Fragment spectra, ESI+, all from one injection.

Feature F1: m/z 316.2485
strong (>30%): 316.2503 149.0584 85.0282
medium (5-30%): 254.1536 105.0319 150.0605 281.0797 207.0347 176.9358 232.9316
Ion formula probably C17H34NO4+. Eluted at 4.4 min.

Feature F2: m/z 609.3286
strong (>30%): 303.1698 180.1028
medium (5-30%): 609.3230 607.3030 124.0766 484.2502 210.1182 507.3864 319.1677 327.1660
Ion formula probably C33H45N4O7+. Likely class: Tetrapyrroles and derivatives. Confidence 0.54. Eluted at 3.8 min.
Peak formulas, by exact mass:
m/z 124.0766 C7H10NO+
m/z 180.1028 C10H14NO2+
m/z 303.1698 C17H23N2O3+
m/z 327.1660 C14H23N4O5+
m/z 484.2502 C31H34NO4+
m/z 609.3230 C33H45N4O7+ precursor
Structure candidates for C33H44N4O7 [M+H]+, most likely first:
CCC1C(=O)NC(Cc2[nH]c(Cc3[nH]c(C=C4NC(=O)C(C)C4CC)c(C)c3CCC(=O)O)c(CCC(=O)O)c2C)C1=CO (4%)
CCC1=C(C)C(O)(Cc2[nH]c(Cc3[nH]c(C=C4NC(=O)C(C)C4CC)c(C)c3CCC(=O)O)c(CCC(=O)O)c2C)NC1=O (3%)
CC=C1C(=O)NC(Cc2[nH]c(Cc3[nH]c(C=C4C(CC)C(C)C5(O)ON45)c(C)c3CCC(=O)O)c(CCC(=O)O)c2C)C1C (3%)
not listed (90%)

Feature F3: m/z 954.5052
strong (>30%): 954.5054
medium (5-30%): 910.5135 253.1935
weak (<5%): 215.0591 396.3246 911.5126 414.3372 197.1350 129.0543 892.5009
Ion formula probably C48H76NO18+. Confidence 0.57. Eluted at 3.6 min.
Peak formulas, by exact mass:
m/z 129.0543 C6H9O3+
m/z 253.1935 C19H25+
m/z 414.3372 C27H44NO2+
m/z 892.5009 C47H74NO15+
m/z 910.5135 C47H76NO16+
m/z 954.5054 C48H76NO18+ precursor

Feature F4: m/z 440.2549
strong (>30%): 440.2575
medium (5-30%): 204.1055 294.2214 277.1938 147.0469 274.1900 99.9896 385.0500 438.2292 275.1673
Ion formula C25H34N3O4+; adduct and structure open. This scan alone may not settle the call. Eluted at 2.7 min.

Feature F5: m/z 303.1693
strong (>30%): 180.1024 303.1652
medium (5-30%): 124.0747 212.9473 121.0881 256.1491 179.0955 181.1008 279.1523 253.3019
Ion C17H23N2O3+, likely [M+H]+ of C17H22N2O3; structure open. This scan alone may not settle the call. Confidence 0.86. Eluted at 3.2 min.
Peak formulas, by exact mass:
m/z 124.0747 C7H10NO+
m/z 180.1024 C10H14NO2+
m/z 181.1008 C14H13+

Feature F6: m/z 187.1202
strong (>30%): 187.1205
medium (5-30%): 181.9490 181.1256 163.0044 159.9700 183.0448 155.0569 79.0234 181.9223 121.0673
Ion formula C10H16N2Na+; adduct and structure open. This ion alone may not settle the call. Eluted at 4.1 min.

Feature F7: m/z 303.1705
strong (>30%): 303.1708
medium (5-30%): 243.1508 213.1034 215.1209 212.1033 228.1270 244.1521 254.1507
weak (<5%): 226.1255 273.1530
Ion formula probably C17H23N2O3+. Eluted at 4.2 min.

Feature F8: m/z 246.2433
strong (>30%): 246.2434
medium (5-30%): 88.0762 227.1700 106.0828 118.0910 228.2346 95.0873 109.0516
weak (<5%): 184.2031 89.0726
Ion formula probably C14H32NO2+. Eluted at 4.0 min.

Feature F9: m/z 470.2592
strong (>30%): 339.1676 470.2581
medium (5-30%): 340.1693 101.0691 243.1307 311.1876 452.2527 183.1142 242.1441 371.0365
Ion formula probably C21H36N5O7+. This scan alone may not settle the call. Confidence 0.73. Eluted at 2.8 min.
Peak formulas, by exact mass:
m/z 183.1142 C9H15N2O2+
m/z 243.1307 C6H19N4O6+
m/z 339.1676 C15H23N4O5+
m/z 452.2527 C21H34N5O6+
m/z 470.2581 C21H36N5O7+ precursor

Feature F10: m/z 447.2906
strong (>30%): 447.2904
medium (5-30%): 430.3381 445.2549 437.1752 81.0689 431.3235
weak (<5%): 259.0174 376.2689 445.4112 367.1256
Ion formula probably C21H44NaO8+. This ion alone may not settle the call. Eluted at 3.9 min.

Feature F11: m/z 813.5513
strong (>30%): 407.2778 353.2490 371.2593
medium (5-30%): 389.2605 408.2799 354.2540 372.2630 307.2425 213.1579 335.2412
Ion formula probably C48H77O10+. Confidence 0.78. Eluted at 4.3 min.
Peak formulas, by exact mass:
m/z 307.2425 C23H31+
m/z 335.2412 C17H35O6+
m/z 353.2490 C24H33O2+
m/z 371.2593 C24H35O3+

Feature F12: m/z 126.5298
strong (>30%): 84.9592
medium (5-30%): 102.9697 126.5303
Reads as inorganic or metal-containing ion. This scan alone may not settle the call. Confidence 0.61. Eluted at 2.7 min.

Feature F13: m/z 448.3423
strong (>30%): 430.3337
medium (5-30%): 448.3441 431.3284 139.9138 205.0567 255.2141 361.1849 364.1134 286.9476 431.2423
Ion formula probably C27H46NO4+. Confidence 0.80. Eluted at 3.7 min.
Peak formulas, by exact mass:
m/z 430.3337 C27H44NO3+
m/z 448.3441 C27H46NO4+ precursor

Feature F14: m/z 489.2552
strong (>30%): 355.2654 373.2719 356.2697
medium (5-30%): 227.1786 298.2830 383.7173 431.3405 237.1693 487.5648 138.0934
Ion formula C24H41O8S+; adduct and structure open. This scan alone may not settle the call. Some main peaks are unassigned, so the spectrum may be mixed. Eluted at 4.0 min.

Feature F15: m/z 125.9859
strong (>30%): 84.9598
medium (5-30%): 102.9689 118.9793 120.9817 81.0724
Likely calcium adduct ion: CaC3H4NO2+. Confidence 0.65. Eluted at 3.3 min.

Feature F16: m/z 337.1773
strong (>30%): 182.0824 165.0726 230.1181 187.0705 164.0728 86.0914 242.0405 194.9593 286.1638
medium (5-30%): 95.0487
Ion formula probably C17H25N2O5+. This scan alone may not settle the call. Eluted at 2.9 min.

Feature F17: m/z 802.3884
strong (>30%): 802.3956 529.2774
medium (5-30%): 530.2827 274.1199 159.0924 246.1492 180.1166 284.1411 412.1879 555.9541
Ion C40H52N9O9+, likely [M+H]+ of C40H51N9O9; structure open. Likely class: Carboxylic acids and derivatives. This scan alone may not settle the call. Confidence 0.86. Eluted at 3.5 min.
Peak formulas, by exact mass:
m/z 159.0924 C10H11N2+
m/z 246.1492 C15H20NO2+
m/z 274.1199 C14H16N3O3+
m/z 802.3956 C40H52N9O9+ precursor
Structure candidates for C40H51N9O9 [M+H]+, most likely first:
CC(C)C(NC(=O)C(CCC(N)=O)NC(=O)C(Cc1c[nH]c2ccccc12)NC(=O)C1CCCN1C(=O)C(Cc1c[nH]c2ccccc12)NC(=O)C(N)CO)C(=O)O (in silico) (14%)
not listed (86%)

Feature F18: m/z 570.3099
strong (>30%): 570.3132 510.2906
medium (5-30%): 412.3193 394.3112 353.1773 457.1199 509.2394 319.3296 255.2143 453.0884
Ion C29H48NO8S+, likely [M+H]+ of C29H47NO8S; structure open. This scan alone may not settle the call. Confidence 0.90. Eluted at 3.7 min.
Peak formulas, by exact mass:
m/z 255.2143 C16H31S+
m/z 353.1773 C19H29O4S+
m/z 510.2906 C27H44NO6S+
m/z 570.3132 C29H48NO8S+ precursor

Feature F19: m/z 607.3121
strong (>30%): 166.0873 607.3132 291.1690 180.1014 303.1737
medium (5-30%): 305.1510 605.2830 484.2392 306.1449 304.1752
Ion formula probably C33H43N4O7+. Likely class: Tetrapyrroles and derivatives. This scan alone may not settle the call. Confidence 0.87. Eluted at 4.1 min.
Peak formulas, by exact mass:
m/z 166.0873 C9H12NO2+
m/z 180.1014 C10H14NO2+
m/z 303.1737 C22H23O+
m/z 305.1510 C16H21N2O4+
m/z 306.1449 C15H20N3O4+
m/z 607.3132 C33H43N4O7+ precursor

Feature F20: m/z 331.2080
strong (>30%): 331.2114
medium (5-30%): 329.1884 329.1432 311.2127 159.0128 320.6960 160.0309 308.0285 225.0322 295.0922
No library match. Formula: undetermined. Eluted at 3.2 min.

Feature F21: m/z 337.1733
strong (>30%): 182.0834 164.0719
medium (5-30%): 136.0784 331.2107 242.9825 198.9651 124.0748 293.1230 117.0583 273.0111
Ion C17H25N2O5+, likely [M+H]+ of C17H24N2O5; structure open. This scan alone may not settle the call. Confidence 0.70. Eluted at 2.9 min.
Peak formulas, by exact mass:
m/z 124.0748 C7H10NO+
m/z 164.0719 C9H10NO2+

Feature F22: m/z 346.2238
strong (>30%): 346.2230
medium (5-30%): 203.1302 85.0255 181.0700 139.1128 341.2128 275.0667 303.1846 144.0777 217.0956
Ion formula C17H32NO6+; adduct and structure open. This scan alone may not settle the call. Eluted at 2.9 min.

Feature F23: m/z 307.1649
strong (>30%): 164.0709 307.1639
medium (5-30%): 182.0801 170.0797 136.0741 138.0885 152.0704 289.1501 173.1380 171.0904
Ion C16H23N2O4+, likely [M+H]+ of C16H22N2O4; structure open. This scan alone may not settle the call. Confidence 0.74. Eluted at 2.8 min.
Peak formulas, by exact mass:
m/z 152.0704 C8H10NO2+
m/z 164.0709 C9H10NO2+
m/z 182.0801 C9H12NO3+
m/z 307.1639 C16H23N2O4+ precursor

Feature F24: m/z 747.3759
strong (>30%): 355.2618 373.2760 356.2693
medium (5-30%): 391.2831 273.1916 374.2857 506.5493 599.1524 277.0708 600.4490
Ion formula probably C36H59O16+. Likely class: Steroids and steroid derivatives. This scan alone may not settle the call. Confidence 0.87. Eluted at 3.9 min.
Peak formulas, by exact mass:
m/z 277.0708 C14H13O6+
m/z 355.2618 C24H35O2+
m/z 373.2760 C24H37O3+
m/z 391.2831 C24H39O4+

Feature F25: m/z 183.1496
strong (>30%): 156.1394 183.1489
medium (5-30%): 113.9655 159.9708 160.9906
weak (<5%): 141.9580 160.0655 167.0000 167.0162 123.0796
Ion C10H19N2O+, likely [M+H]+ of C10H18N2O; structure open. Confidence 0.84. Eluted at 3.0 min.
Peak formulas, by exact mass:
m/z 156.1394 C9H18NO+
m/z 183.1489 C10H19N2O+ precursor

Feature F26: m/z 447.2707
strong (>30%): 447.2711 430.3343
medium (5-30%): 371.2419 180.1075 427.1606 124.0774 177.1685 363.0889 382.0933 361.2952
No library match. Formula: undetermined. Fragments with one fitting formula: 124.0774 C7H10NO+. Eluted at 3.6 min.

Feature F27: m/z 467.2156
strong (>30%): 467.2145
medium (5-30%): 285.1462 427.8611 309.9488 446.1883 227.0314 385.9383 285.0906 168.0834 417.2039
Ion formula probably C24H32N2NaO6+. This ion alone may not settle the call. Eluted at 3.1 min.

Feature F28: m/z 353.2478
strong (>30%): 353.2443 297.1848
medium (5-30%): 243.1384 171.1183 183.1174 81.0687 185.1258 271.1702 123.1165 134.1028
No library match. Formula: undetermined. Precursor loses C4H8 to 297.1848. Eluted at 4.3 min.

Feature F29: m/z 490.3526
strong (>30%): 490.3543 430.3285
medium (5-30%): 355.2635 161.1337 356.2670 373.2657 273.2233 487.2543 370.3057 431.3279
Ion formula probably C29H48NO5+. Eluted at 4.1 min.

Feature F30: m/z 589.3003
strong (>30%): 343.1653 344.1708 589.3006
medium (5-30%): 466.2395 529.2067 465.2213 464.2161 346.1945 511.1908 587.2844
[M+H]+ of C33H40N4O6; best candidate, uncertain: C=CC1=C(C)C(CC2=NC(=Cc3[nH]c(CC4NC(=O)C(C)=C4CC)c(C)c3CCC(=O)O)C(CCC(=O)O)=C2C)NC1=O. Confidence 0.54. Eluted at 4.1 min.
Peak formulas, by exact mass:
m/z 343.1653 C19H23N2O4+
m/z 346.1945 C22H24N3O+
m/z 464.2161 C26H30N3O5+
m/z 465.2213 C30H29N2O3+
m/z 466.2395 C31H32NO3+
m/z 589.3006 C33H41N4O6+ precursor
Structure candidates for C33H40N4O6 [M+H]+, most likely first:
C=CC1=C(C)C(CC2=NC(=Cc3[nH]c(CC4NC(=O)C(C)=C4CC)c(C)c3CCC(=O)O)C(CCC(=O)O)=C2C)NC1=O (54%)
not listed (46%)

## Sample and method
Source: Homo sapiens
MS platform: impact
Study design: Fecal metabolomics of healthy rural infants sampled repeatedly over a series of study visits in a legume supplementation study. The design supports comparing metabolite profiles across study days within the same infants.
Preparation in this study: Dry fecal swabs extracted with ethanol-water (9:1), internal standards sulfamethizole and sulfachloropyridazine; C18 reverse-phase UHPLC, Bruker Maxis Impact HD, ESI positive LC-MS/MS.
Sample metadata: material: feces; clinical group: healthy; method: C18 reverse phase, ESI positive, Maxis Impact HD; time: day 24; extract: ethanol-water (9:1)
Data set: Malawi Legume Study
Keywords: Stool, metabolomics
